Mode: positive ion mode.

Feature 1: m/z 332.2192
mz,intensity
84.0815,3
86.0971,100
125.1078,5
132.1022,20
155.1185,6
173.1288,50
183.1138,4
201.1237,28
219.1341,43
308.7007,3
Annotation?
Tentatively Leu-Ser-Ile, CCC(C)C(NC(=O)C(CO)NC(=O)C(N)CC(C)C)C(=O)O or a related isomer (C15H29N3O5, [M+H]+). Retention time: 177 s.
Candidates for C15H29N3O5 [M+H]+, with the chance of each: Ile-Ser-Ile, CCC(C)C(N)C(=O)NC(CO)C(=O)NC(C(=O)O)C(C)CC: 11%; Leu-Ser-Leu, CC(C)CC(N)C(=O)NC(CO)C(=O)NC(CC(C)C)C(=O)O: 6%; Ile-Ser-Leu, CCC(C)C(N)C(=O)NC(CO)C(=O)NC(CC(C)C)C(=O)O: 4%; Leu-Ser-Ile, CCC(C)C(NC(=O)C(CO)NC(=O)C(N)CC(C)C)C(=O)O: 4%; not listed: 75%
Peaks: 86.0971: C5H12N+; 125.1078: C7H13N2+; 132.1022: C6H14NO2+; 155.1185: C8H15N2O+; 173.1288: C8H17N2O2+; 201.1237: C9H17N2O3+; 219.1341: C9H19N2O4+

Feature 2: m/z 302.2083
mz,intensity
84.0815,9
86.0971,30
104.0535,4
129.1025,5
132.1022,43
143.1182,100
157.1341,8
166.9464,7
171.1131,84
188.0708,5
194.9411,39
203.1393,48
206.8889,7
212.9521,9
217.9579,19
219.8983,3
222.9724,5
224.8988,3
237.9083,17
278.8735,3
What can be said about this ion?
Likely formula C14H27N3O4 ([M+H]+, ion C14H28N3O4+). This scan alone may not settle the call. Retention time: 160 s.
Candidates for C14H27N3O4 [M+H]+, with the chance of each: Val-Ala-Ile, CCC(C)C(NC(=O)C(C)NC(=O)C(N)C(C)C)C(=O)O: 9%; Val-Ala-Leu, CC(C)CC(NC(=O)C(C)NC(=O)C(N)C(C)C)C(=O)O: 7%; not listed: 84%
Peaks: 84.0815: C5H10N+; 86.0971: C5H12N+; 129.1025: C6H13N2O+; 132.1022: C6H14NO2+; 143.1182: C7H15N2O+; 157.1341: C8H17N2O+; 171.1131: C8H15N2O2+; 203.1393: C9H19N2O3+ (loss of C5H9NO)

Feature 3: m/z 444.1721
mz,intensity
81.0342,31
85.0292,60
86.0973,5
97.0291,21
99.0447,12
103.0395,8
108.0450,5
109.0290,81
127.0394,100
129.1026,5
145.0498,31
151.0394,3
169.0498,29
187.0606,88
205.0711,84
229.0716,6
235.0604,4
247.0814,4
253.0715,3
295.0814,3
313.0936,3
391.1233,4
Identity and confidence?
Tentatively CC(=O)OCC1OC(OC2C(COC(C)=O)OC(O)C(O)C2O)C(O)C(O)C1O or a related isomer (C16H26O13, [M+NH4]+). Class: Organooxygen compounds. Retention time: 157 s.
Peaks: 81.0342: C5H5O+; 85.0292: C4H5O2+; 97.0291: C5H5O2+; 99.0447: C5H7O2+; 103.0395: C4H7O3+; 109.0290: C6H5O2+; 127.0394: C6H7O3+; 145.0498: C6H9O4+; 169.0498: C8H9O4+; 187.0606: C8H11O5+; 205.0711: C8H13O6+; 229.0716: C10H13O6+

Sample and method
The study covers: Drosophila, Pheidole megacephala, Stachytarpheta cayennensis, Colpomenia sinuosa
Instrument: Q Exactive
Preparation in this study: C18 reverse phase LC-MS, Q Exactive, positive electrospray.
Extract: methanol-water (4:1)
Latitude and longitude as deposited: 21.62 N, 158.02 W
Material: insect
Method: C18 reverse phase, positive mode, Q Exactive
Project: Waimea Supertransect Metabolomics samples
